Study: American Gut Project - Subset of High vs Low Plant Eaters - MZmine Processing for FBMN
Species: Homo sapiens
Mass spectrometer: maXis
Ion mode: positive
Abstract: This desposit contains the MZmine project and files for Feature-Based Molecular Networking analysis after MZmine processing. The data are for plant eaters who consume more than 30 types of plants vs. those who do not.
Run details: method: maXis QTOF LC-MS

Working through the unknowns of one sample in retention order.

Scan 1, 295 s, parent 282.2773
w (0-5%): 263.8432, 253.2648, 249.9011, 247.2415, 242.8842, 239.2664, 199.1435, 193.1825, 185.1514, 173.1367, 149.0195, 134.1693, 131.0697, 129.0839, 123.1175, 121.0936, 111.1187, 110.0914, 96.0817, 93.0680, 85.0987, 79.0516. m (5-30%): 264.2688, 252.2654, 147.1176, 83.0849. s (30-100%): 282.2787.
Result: The ion is C18H36NO+.

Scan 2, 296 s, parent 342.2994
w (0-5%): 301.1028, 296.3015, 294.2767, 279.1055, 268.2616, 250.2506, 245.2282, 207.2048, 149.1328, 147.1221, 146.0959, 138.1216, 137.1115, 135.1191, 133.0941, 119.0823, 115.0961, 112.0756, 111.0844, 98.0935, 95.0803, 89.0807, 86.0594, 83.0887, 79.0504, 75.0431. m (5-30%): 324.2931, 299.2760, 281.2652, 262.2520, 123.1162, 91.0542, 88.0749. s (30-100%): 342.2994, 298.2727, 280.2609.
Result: Ion C20H40NO3+, likely [M+H]+ of C20H39NO3; structure open. Confidence 0.82.
Fragment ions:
  88.0749 C4H10NO+
  91.0542 C7H7+
  112.0756 C6H10NO+
  123.1162 C9H15+
  250.2506 C17H32N+
  262.2520 C18H32N+
  268.2616 C17H34NO+
  280.2609 C18H34NO+
  298.2727 C18H36NO2+
  342.2994 C20H40NO3+ precursor
Candidates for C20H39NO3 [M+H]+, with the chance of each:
  4-(2-aminoethyl)-2-(1-hydroxyethyl)hexadec-9-enoic acid, CCCCCCC=CCCCCC(CCN)CC(C(=O)O)C(C)O 0.07
  CCCCCCC=CCCCC(CCC(C(=O)O)C(C)O)CNC 0.05
  something else 0.88

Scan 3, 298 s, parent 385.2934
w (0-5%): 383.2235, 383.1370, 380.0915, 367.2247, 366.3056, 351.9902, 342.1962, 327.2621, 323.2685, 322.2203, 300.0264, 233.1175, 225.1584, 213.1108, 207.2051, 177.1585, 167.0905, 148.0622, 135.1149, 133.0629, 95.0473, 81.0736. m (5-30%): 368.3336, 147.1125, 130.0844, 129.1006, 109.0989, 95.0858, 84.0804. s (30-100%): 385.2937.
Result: Low-mass fragments fit 95.0858 C7H11+, 84.0804 C5H10N+. Formula: undetermined. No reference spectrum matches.
